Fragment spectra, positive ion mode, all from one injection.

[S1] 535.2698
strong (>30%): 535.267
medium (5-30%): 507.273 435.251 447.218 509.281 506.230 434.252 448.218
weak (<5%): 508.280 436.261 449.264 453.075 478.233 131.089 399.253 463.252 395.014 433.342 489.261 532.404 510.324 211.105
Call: Neutral losses: CO to 507.273, CH2O2 to 489.261. No formula scored well. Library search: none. tR 746 s.

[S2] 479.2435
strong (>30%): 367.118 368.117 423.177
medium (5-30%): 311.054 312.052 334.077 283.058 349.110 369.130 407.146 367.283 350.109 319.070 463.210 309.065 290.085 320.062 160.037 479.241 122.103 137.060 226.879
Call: Ion formula probably C29H35O6+. tR 746 s.
Peak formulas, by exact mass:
  283.058: C16H11O5+
  311.054: C17H11O6+
  367.118: C21H19O6+
  369.130: C21H21O6+
  407.146: C24H23O6+ (loss of C5H12)
  423.177: C25H27O6+ (loss of C4H8)
  463.210: C28H31O6+ (loss of CH4)
  479.241: C29H35O6+ precursor

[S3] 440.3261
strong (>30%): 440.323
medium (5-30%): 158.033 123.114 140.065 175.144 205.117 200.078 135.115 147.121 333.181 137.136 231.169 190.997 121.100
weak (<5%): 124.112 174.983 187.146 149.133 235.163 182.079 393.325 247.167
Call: Low-mass fragments fit 149.133 C11H17+, 124.112 C8H14N+, 121.100 C9H13+. No formula scored well. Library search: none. tR 750 s.

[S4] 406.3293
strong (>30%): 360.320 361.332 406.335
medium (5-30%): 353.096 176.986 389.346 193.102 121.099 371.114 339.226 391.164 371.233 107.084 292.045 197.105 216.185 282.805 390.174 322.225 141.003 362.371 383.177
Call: Ion formula probably C25H44NO3+. tR 753 s.

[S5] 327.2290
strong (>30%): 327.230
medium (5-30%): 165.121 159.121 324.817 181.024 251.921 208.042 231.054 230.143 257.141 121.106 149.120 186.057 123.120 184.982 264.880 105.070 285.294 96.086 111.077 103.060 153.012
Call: Ion formula probably C20H32NaO2+. A better scan would help confirm this. Some main peaks are unassigned, so the spectrum may be mixed. tR 754 s.

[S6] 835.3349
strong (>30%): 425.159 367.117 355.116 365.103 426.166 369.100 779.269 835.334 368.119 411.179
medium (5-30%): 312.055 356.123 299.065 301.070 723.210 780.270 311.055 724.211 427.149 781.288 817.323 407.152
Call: Neutral losses: H2O to 817.323, C4H8 to 779.269. No formula scored well. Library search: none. tR 773 s.

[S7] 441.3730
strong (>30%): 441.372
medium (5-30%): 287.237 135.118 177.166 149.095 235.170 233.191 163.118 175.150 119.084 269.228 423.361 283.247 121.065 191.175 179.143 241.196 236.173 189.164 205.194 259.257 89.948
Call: The ion is C30H49O2+. tR 780 s.

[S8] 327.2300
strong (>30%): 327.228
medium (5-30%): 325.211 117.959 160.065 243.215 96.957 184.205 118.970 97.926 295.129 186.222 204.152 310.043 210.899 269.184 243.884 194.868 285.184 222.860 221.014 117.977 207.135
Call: Neutral losses: C3H6 to 285.184. No formula scored well. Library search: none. tR 787 s.

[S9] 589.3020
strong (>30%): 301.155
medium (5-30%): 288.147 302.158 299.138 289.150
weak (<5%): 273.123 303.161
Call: Tentatively CCC1=C(C)C(=O)NC1=Cc1[nH]c(Cc2[nH]c(CC3=NC(=O)C(C)=C3CC)c(CCC(=O)O)c2C)c(C)c1CCC(=O)O or a related isomer (C33H40N4O6, [M+H]+). Likely class: Tetrapyrroles and derivatives. tR 796 s.
Peak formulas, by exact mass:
  288.147: C19H18N3+
  299.138: C17H19N2O3+
Ranked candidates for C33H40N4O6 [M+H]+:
  CCC1=C(C)C(=Cc2[nH]c(Cc3[nH]c(C=C4NC(=O)C(CC)=C4C)c(C)c3CCC(=O)O)c(CCC(=O)O)c2C)NC1=O: 0.25
  CCC1=C(C)C(=Cc2[nH]c(Cc3[nH]c(C=C4NC(=O)C(C)=C4CC)c(C)c3CCC(=O)O)c(CCC(=O)O)c2C)NC1=O: 0.20
  CCC1=C(C)C(=O)N=C1Cc1[nH]c(Cc2[nH]c(CC3=NC(=O)C(C)=C3CC)c(C)c2CCC(=O)O)c(CCC(=O)O)c1C: 0.06
  CCC1=C(C)C(=O)NC1=Cc1[nH]c(Cc2[nH]c(CC3=NC(=O)C(C)=C3CC)c(CCC(=O)O)c2C)c(C)c1CCC(=O)O: 0.04
  none of these: 0.45

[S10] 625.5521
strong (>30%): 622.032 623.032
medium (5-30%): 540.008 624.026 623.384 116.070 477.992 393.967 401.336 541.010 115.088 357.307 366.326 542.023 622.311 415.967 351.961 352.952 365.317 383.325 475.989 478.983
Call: The ion is C37H73N2O5+. Some main peaks are unassigned, so the spectrum may be mixed. tR 801 s.

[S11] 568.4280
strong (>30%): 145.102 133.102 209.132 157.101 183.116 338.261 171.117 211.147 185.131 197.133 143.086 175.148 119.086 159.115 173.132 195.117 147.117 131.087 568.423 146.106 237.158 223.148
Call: Low-mass fragments fit 173.132 C13H17+, 171.117 C13H15+, 159.115 C12H15+, 157.101 C12H13+, 147.117 C11H15+, 143.086 C11H11+, 133.102 C10H13+, 119.086 C9H11+. No formula scored well. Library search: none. tR 804 s.

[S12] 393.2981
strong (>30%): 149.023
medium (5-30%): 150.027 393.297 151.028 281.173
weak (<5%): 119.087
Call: Ion formula probably C22H42NaO4+. A better scan would help confirm this. tR 804 s.

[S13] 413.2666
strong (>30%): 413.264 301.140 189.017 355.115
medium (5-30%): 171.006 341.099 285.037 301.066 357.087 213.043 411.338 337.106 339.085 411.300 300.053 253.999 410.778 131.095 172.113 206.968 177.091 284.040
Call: Ion formula probably C24H38NaO4+. tR 805 s.

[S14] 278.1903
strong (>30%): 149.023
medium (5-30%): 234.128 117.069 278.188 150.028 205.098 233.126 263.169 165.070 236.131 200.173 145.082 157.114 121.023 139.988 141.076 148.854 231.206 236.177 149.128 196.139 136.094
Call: Ion formula probably C20H24N+. A better scan would help confirm this. Some main peaks are unassigned, so the spectrum may be mixed. tR 811 s.

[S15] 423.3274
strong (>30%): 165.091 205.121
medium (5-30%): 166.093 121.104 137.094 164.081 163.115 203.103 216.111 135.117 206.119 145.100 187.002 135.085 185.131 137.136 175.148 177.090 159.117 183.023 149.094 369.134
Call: Ion formula probably C29H43O2+. A better scan would help confirm this. tR 826 s.
Peak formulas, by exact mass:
  135.117: C10H15+
  137.094: C9H13O+
  145.100: C11H13+
  159.117: C12H15+
  165.091: C10H13O2+
  175.148: C13H19+
  177.090: C11H13O2+
  185.131: C14H17+
  205.121: C13H17O2+

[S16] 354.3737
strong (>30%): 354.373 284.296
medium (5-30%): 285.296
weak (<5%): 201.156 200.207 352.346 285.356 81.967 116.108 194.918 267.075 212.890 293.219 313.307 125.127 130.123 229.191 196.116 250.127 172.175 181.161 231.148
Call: Ion formula probably C23H48NO+. tR 828 s.

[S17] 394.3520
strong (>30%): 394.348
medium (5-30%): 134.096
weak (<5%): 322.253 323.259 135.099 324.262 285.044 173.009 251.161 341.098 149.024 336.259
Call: Ion formula probably C21H48NO5+. The call may need more than this one scan. tR 845 s.

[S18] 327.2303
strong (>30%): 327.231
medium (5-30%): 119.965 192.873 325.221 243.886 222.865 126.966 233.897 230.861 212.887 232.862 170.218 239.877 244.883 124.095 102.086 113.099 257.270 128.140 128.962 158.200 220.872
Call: Ion formula probably C22H31O2+. A better scan would help confirm this. tR 850 s.

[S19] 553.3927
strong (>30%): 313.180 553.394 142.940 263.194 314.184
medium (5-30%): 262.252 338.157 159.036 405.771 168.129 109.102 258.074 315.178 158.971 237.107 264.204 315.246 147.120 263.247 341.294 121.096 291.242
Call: Ion formula probably C30H58NaO5S+. A better scan would help confirm this. tR 860 s.
Peak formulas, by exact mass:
  142.940: C2NaO4S+
  147.120: C8H19S+
  158.971: C3H4NaO4S+
  237.107: C11H18NaO4+
Ranked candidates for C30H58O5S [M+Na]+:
  Didodecyl 3,3'-sulphinylbispropionate, CCCCCCCCCCCCOC(=O)CC[S+]([O-])CCC(=O)OCCCCCCCCCCCC: 0.20
  none of these: 0.80

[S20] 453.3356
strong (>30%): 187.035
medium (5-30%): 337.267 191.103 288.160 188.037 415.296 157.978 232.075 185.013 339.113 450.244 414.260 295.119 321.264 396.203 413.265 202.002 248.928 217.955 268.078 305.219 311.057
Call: Ion formula probably C30H45O3+. Some main peaks are unassigned, so the spectrum may be mixed. tR 863 s.

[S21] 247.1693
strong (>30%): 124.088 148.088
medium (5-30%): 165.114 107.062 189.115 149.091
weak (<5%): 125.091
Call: The ion at 124.088 would be the monomer if this is a proton-bound dimer. Candidate ion formulas, none certain: C16H23O2+ 0.51. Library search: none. tR 971 s.

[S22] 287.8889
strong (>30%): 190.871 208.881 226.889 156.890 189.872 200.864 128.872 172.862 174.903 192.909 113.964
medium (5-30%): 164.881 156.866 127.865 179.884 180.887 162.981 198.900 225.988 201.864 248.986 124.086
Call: Reads as inorganic or metal-containing ion. A better scan would help confirm this. tR 1006 s.

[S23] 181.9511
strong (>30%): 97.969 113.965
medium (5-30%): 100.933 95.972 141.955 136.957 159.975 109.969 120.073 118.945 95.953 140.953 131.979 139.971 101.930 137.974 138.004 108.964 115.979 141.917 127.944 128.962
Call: Reads as inorganic or metal-containing ion. A better scan would help confirm this. tR 1017 s.

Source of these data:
Organisms in the study include: Homo sapiens, Rattus norvegicus
MS platform: maXis
Preparation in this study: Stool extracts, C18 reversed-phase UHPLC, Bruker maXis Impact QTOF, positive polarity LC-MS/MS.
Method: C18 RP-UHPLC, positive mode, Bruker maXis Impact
Material: stool
Data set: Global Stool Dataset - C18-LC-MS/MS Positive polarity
